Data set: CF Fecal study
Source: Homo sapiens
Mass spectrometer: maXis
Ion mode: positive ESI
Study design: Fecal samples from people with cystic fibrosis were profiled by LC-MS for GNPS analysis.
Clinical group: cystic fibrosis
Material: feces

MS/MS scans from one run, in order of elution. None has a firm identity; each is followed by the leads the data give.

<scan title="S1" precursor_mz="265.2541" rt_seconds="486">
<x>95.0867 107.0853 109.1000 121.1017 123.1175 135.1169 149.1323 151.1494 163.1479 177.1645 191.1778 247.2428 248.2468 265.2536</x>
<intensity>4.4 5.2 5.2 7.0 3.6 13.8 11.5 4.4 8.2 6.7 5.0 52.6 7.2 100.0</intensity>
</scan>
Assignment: The ion is C18H33O+. Class: Fatty Acyls.
Peak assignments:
m/z 265.2536 C18H33O+ precursor
m/z 247.2428 C18H31+
m/z 177.1645 C13H21+
m/z 163.1479 C12H19+
m/z 149.1323 C11H17+
m/z 135.1169 C10H15+
m/z 123.1175 C9H15+
m/z 121.1017 C9H13+
m/z 107.0853 C8H11+

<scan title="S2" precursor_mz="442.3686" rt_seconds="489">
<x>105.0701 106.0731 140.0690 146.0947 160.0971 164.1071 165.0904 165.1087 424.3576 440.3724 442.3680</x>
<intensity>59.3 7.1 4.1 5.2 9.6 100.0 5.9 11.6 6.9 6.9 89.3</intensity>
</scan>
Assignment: Ranked ion formulas (unconfirmed): C29H48NO2+ (46% of fragment height). Top candidate: [M+H]+ of C29H47NO2. Assuming C29H48NO2+: assigned ions: 424.3576 C29H46NO+, 165.0904 C10H13O2+, 164.1071 C10H14NO+, 105.0701 C8H9+.

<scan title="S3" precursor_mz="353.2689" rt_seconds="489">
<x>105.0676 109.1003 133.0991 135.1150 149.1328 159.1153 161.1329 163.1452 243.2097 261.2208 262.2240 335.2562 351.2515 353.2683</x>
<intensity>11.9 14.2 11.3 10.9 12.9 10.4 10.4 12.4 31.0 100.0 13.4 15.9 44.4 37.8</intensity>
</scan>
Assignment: Tentatively the lipid MG 18:3 (C21H36O4, [M+H]+).
Peak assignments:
m/z 353.2683 C21H37O4+ precursor
m/z 335.2562 C21H35O3+
m/z 261.2208 C18H29O+
m/z 243.2097 C18H27+
m/z 161.1329 C12H17+
m/z 149.1328 C11H17+
m/z 109.1003 C8H13+

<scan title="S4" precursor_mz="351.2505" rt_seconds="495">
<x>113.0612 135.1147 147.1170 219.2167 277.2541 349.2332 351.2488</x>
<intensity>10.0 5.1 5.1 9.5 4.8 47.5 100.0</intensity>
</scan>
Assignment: Ion formula probably C19H36NaO4+. This ion alone may not settle the call.

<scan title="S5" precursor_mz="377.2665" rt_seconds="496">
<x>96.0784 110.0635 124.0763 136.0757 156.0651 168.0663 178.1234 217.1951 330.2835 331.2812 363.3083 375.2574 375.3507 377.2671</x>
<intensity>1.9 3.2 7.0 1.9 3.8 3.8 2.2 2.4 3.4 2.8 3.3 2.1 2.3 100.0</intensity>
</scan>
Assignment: Ion formula probably C21H38NaO4+. This ion alone may not settle the call.

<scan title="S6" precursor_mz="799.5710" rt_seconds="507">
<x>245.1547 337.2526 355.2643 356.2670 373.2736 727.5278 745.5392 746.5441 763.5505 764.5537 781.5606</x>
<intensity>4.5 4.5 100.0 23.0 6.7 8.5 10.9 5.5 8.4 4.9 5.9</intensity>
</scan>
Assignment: Tentatively CC(CCC(=O)OC1CCC2(C)C(C1)CC(O)C1C2CC(O)C2(C)C(C(C)CCC(=O)O)CCC12)C1CCC2C3C(O)CC4CC(O)CCC4(C)C3CC(O)C12C or a related isomer (C48H78O9, [M+H]+).
Peak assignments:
m/z 781.5606 C48H77O8+
m/z 763.5505 C48H75O7+
m/z 745.5392 C48H73O6+
m/z 727.5278 C48H71O5+
m/z 373.2736 C24H37O3+
m/z 355.2643 C24H35O2+
m/z 337.2526 C24H33O+
Structure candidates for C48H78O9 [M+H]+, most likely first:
35% CC(CCC(=O)OC1CCC2(C)C(C1)CC(O)C1C2CC(O)C2(C)C(C(C)CCC(=O)O)CCC12)C1CCC2C3C(O)CC4CC(O)CCC4(C)C3CC(O)C12C
7% CC(CCC(=O)OC(=O)CCC(C)C1CCC2C3C(O)CC4CC(O)CCC4(C)C3CC(O)C12C)C1CCC2C3C(O)CC4CC(O)CCC4(C)C3CC(O)C12C
58% other

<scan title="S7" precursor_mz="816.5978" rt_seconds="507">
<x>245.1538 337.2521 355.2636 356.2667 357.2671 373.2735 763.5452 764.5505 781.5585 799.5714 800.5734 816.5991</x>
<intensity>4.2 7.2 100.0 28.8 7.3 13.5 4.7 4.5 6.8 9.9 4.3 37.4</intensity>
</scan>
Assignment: Likely formula C48H78O9 ([M+NH4]+, ion C48H82NO9+).
Peak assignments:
m/z 816.5991 C48H82NO9+ precursor
m/z 799.5714 C48H79O9+
m/z 781.5585 C48H77O8+
m/z 373.2735 C24H37O3+
m/z 355.2636 C24H35O2+
m/z 337.2521 C24H33O+
m/z 245.1538 C16H21O2+
Structure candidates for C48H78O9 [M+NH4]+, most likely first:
37% CC(CCC(=O)OC1CCC2(C)C(C1)CC(O)C1C2CC(O)C2(C)C(C(C)CCC(=O)O)CCC12)C1CCC2C3C(O)CC4CC(O)CCC4(C)C3CC(O)C12C
9% CC(CCC(=O)OC(=O)CCC(C)C1CCC2C3C(O)CC4CC(O)CCC4(C)C3CC(O)C12C)C1CCC2C3C(O)CC4CC(O)CCC4(C)C3CC(O)C12C
6% CC(CCC(=O)O)C1CCC2C3C(O)CC4CCCC(C5CC(O)CC6CC(O)C7C8CCC(C(C)CCC(=O)O)C8(C)C(O)CC7C65C)C4(C)C3CC(O)C12C
48% other

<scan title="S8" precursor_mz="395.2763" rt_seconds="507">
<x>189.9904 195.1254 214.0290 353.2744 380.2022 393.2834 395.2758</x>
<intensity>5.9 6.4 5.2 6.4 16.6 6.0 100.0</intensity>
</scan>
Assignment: Ion formula probably C21H40NaO5+. A better scan would help confirm this.

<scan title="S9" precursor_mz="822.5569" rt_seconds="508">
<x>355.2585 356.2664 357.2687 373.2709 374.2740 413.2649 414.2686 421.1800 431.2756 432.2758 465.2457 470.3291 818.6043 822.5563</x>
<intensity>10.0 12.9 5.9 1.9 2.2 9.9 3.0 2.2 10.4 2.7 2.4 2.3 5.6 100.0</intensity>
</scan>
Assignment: Ion formula probably C48H78NaO9+. The selected precursor is its M+1 isotope peak.

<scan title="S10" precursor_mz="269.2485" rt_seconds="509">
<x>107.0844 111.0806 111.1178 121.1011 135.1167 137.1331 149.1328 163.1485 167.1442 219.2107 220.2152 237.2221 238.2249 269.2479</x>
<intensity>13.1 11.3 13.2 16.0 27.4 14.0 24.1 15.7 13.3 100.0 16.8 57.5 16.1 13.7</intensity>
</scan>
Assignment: Likely formula C17H32O2 ([M+H]+, ion C17H33O2+). Class: Fatty Acyls.
Peak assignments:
m/z 269.2479 C17H33O2+ precursor
m/z 237.2221 C16H29O+
m/z 219.2107 C16H27+
m/z 137.1331 C10H17+
m/z 135.1167 C10H15+
m/z 121.1011 C9H13+
m/z 111.0806 C7H11O+

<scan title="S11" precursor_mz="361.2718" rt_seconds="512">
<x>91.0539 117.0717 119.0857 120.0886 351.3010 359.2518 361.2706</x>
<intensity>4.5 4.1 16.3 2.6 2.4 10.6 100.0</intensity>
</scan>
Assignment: By mass alone: 119.0857 C9H11+, 91.0539 C7H7+. Possible markers: 91.0539 (benzyl or tropylium).

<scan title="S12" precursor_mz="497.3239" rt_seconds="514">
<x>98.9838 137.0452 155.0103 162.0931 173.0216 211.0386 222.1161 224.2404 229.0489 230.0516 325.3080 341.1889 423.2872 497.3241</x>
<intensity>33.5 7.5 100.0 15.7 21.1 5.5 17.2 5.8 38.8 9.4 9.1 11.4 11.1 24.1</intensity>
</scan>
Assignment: Likely the lipid LPG O-18:1 (C24H49O8P, [M+H]+).
Peak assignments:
m/z 497.3241 C24H50O8P+ precursor
m/z 423.2872 C21H44O6P+
m/z 173.0216 C3H10O6P+
m/z 155.0103 C3H8O5P+
m/z 137.0452 C4H9O5+
m/z 98.9838 H4O4P+

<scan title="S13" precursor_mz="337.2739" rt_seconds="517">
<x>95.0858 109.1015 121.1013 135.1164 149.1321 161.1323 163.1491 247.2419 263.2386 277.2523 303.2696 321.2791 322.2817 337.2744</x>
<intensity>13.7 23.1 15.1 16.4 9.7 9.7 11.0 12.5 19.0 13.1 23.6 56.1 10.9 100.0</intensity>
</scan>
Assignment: The ion is C21H37O3+.

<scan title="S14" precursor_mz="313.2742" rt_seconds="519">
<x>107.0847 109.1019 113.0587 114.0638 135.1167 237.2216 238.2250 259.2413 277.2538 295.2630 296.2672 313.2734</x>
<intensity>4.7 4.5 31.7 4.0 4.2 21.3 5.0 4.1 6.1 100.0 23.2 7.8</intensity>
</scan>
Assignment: Ion formula probably C19H37O3+. This ion alone may not settle the call.
Peak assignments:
m/z 313.2734 C19H37O3+ precursor
m/z 295.2630 C19H35O2+
m/z 277.2538 C19H33O+
m/z 259.2413 C19H31+
m/z 237.2216 C16H29O+
m/z 135.1167 C10H15+
m/z 113.0587 C6H9O2+
m/z 109.1019 C8H13+
m/z 107.0847 C8H11+

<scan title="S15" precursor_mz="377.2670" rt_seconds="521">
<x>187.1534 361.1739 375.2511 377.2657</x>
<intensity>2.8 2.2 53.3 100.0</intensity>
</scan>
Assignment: Ion formula probably C21H38NaO4+.

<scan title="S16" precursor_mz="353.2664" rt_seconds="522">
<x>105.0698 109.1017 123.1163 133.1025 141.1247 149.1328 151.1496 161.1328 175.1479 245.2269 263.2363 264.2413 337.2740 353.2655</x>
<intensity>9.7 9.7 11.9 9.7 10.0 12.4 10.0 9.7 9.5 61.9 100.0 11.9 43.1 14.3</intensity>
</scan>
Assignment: Ion formula probably C19H38NaO4+. A better scan would help confirm this.
Peak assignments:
m/z 353.2655 C19H38NaO4+ precursor
m/z 263.2363 C18H31O+
m/z 245.2269 C18H29+
m/z 175.1479 C13H19+
m/z 161.1328 C12H17+
m/z 149.1328 C11H17+
m/z 123.1163 C9H15+
m/z 109.1017 C8H13+
m/z 105.0698 C8H9+

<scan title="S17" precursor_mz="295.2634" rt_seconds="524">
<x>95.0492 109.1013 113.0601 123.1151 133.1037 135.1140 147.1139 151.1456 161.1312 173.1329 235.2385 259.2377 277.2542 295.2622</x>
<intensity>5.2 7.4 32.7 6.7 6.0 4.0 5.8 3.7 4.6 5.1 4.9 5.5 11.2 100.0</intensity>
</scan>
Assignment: The ion is C19H35O2+.

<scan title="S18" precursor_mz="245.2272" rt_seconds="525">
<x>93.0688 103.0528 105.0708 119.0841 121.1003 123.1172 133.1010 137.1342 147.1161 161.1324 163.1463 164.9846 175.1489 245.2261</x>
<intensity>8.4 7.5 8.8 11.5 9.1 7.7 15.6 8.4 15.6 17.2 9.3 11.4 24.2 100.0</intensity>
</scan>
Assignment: Ion formula probably C18H29+.
Peak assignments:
m/z 245.2261 C18H29+ precursor
m/z 175.1489 C13H19+
m/z 161.1324 C12H17+
m/z 147.1161 C11H15+
m/z 133.1010 C10H13+
m/z 123.1172 C9H15+
m/z 121.1003 C9H13+
m/z 105.0708 C8H9+

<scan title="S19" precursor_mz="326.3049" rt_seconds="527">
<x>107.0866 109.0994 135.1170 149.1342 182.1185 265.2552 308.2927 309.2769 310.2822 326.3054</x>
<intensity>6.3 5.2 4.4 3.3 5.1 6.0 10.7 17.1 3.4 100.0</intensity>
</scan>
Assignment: The ion is C20H40NO2+.

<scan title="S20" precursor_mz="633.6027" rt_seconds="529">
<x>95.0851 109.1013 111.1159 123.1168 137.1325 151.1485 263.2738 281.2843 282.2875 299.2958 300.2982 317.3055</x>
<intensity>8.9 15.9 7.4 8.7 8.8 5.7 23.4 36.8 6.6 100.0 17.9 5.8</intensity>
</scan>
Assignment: Ion formula probably C38H81O6+. This ion alone may not settle the call.
Peak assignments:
m/z 317.3055 C19H41O3+
m/z 299.2958 C19H39O2+
m/z 281.2843 C19H37O+
m/z 263.2738 C19H35+
m/z 151.1485 C11H19+
m/z 137.1325 C10H17+
m/z 123.1168 C9H15+
m/z 111.1159 C8H15+
m/z 109.1013 C8H13+
m/z 95.0851 C7H11+

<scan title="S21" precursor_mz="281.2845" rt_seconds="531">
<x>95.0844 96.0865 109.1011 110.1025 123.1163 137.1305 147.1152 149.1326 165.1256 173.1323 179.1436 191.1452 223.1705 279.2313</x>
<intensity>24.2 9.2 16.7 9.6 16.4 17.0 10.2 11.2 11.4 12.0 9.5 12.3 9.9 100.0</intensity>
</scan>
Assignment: The ion is C19H37O+. This ion alone may not settle the call. Some main peaks are unassigned, so the spectrum may be mixed.

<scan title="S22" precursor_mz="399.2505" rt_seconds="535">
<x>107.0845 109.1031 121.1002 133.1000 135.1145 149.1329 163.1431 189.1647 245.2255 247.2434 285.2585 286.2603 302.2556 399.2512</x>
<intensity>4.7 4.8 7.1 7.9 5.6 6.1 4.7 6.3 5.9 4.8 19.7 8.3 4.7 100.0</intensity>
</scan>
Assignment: Ion formula probably C23H36NaO4+.
Peak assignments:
m/z 399.2512 C23H36NaO4+ precursor
m/z 285.2585 C21H33+
m/z 245.2255 C18H29+
m/z 149.1329 C11H17+
m/z 121.1002 C9H13+
m/z 107.0845 C8H11+

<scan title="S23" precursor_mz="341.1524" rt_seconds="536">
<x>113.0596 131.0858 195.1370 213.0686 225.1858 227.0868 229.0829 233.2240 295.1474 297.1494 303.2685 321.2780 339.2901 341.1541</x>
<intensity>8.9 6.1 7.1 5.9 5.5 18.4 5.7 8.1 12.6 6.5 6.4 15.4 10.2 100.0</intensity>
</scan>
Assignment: Losses from the precursor: CH2O2 to 295.1474. By mass alone: 131.0858 C10H11+, 113.0596 C6H9O2+.

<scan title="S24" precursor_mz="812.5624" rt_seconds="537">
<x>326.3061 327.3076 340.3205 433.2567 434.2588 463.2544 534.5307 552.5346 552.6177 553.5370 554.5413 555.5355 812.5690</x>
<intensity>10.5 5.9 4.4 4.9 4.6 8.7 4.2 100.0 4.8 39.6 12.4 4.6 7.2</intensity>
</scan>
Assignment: Likely formula C41H82NO12P ([M+H]+, ion C41H83NO12P+).
Peak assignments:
m/z 812.5690 C41H83NO12P+ precursor
m/z 555.5355 C35H71O4+
m/z 552.5346 C35H70NO3+
m/z 340.3205 C21H42NO2+
m/z 326.3061 C20H40NO2+

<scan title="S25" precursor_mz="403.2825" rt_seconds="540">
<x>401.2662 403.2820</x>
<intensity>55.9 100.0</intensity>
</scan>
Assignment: Ion formula probably C23H40NaO4+. This ion alone may not settle the call.

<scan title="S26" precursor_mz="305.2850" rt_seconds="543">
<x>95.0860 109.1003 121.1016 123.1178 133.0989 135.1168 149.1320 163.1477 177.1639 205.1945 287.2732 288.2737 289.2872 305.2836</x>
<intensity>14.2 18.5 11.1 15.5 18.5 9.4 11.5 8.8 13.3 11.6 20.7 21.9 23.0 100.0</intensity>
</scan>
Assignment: The ion is C21H37O+.
Peak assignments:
m/z 305.2836 C21H37O+ precursor
m/z 287.2732 C21H35+
m/z 205.1945 C15H25+
m/z 177.1639 C13H21+
m/z 163.1477 C12H19+
m/z 149.1320 C11H17+
m/z 135.1168 C10H15+
m/z 121.1016 C9H13+
m/z 109.1003 C8H13+
m/z 95.0860 C7H11+
Structure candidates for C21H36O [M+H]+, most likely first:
8% henicosa-6,9,12-trien-2-one, CCCCCCCCC=CCC=CCC=CCCCC(C)=O
3% CC(=O)C1(C)CCCC2(C)C3CCC(C(C)C)CC3CCC12
89% other

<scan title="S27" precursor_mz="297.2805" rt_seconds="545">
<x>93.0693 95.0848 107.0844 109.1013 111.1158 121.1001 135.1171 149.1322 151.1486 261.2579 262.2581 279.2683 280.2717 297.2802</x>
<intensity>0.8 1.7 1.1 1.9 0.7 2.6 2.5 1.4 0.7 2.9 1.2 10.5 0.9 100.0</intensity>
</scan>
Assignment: Tentatively the lipid FA 18:1 methyl ester (C19H36O2, [M+H]+). A better scan would help confirm this.
Peak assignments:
m/z 297.2802 C19H37O2+ precursor
m/z 279.2683 C19H35O+
m/z 261.2579 C19H33+
m/z 151.1486 C11H19+
m/z 149.1322 C11H17+
m/z 135.1171 C10H15+
m/z 109.1013 C8H13+
m/z 95.0848 C7H11+
m/z 93.0693 C7H9+

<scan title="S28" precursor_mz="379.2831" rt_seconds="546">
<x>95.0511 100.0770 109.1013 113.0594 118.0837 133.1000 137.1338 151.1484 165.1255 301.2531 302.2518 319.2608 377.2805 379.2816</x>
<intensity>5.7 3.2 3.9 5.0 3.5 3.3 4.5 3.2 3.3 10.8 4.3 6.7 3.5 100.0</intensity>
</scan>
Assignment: Ion formula probably C21H40NaO4+. A better scan would help confirm this.
Peak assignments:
m/z 379.2816 C21H40NaO4+ precursor
m/z 319.2608 C19H36NaO2+
m/z 301.2531 C21H33O+
m/z 165.1255 C9H18NaO+
m/z 151.1484 C11H19+
m/z 113.0594 C6H9O2+
m/z 109.1013 C8H13+

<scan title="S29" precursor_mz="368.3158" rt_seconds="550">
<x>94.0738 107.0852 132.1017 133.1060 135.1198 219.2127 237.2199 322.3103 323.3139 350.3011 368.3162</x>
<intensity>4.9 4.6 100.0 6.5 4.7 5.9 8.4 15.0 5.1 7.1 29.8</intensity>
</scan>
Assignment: Losses from the precursor: CH2O2 to 322.3103. Ranked ion formulas (unconfirmed): C22H42NO3+ (40% of fragment height). Top candidate: [M+H]+ of C22H41NO3. Assuming C22H42NO3+: peaks explained: 322.3103 C21H40NO+, 132.1017 C6H14NO2+, 107.0852 C8H11+.
